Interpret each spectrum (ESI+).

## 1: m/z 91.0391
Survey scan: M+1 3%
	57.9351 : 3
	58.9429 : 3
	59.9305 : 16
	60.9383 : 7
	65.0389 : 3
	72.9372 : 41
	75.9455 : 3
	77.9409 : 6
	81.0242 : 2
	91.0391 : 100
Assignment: Likely formula C3H6O3 ([M+H]+, ion C3H7O3+). Eluted at 356 s. CE 40.

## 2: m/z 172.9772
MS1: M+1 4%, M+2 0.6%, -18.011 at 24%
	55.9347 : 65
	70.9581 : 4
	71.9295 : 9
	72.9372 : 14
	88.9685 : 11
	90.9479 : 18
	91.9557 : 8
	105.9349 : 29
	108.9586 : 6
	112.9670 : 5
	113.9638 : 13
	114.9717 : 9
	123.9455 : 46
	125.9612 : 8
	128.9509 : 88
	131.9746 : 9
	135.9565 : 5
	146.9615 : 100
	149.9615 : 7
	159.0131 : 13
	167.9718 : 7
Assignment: Reads as inorganic or metal-containing ion. Confidence 0.80. Eluted at 355 s. CE 40.

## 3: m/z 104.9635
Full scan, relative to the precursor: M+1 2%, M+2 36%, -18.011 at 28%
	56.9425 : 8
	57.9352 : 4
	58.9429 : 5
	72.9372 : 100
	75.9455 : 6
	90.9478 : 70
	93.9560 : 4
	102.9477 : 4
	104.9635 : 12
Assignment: Reads as inorganic or metal-containing ion. Confidence 0.80. Eluted at 355 s. CE 40.

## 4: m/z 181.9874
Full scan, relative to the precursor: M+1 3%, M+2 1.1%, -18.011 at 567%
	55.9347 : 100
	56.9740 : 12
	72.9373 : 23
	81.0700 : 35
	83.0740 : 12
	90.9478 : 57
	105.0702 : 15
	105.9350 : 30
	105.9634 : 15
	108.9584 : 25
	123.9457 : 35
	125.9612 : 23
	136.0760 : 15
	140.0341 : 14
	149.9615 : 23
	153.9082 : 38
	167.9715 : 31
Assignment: Reads as inorganic or metal-containing ion. Confidence 0.80. Eluted at 355 s. CE 40.

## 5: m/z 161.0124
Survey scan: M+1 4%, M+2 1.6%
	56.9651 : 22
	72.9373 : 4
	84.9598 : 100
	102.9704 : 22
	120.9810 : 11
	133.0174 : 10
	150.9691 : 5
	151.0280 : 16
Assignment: Reads as calcium adduct ion (CaC4H9O4+). Confidence 0.79. Eluted at 356 s. CE 40.

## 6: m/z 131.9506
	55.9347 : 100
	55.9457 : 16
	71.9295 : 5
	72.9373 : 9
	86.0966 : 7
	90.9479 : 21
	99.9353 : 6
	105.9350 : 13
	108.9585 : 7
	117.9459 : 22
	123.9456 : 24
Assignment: Reads as inorganic or metal-containing ion. Confidence 0.80. The spectrum may be mixed. Eluted at 355 s. CE 40.

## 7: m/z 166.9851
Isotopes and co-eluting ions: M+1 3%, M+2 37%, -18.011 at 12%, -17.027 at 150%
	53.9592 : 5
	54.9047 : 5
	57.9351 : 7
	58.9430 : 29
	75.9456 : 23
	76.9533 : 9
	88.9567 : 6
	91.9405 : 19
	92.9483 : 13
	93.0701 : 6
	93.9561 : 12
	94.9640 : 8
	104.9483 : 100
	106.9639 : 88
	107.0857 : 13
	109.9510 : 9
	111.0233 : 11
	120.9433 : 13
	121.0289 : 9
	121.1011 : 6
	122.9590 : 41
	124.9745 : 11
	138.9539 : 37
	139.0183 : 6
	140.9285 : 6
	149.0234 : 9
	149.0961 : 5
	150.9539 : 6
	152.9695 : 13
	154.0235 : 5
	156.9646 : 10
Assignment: Reads as inorganic or metal-containing ion. Confidence 0.80. Eluted at 356 s. CE 40.

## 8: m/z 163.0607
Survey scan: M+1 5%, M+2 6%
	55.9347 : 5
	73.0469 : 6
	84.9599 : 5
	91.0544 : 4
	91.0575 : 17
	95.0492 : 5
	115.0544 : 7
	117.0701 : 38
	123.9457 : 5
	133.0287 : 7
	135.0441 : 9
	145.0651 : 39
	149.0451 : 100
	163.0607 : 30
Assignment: Reads as siloxane background ion. A better scan would help confirm this. Confidence 0.93. Eluted at 355 s. CE 40.

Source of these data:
Organism: Mus musculus
Acquired on: Thermo Q Exactive HF hybrid Orbitrap
Treatment: room temperature control 23 C
Material: brown adipose tissue
Method: positive mode, BEH C18
Time: 2 days
Genotype: wild type
Dataset: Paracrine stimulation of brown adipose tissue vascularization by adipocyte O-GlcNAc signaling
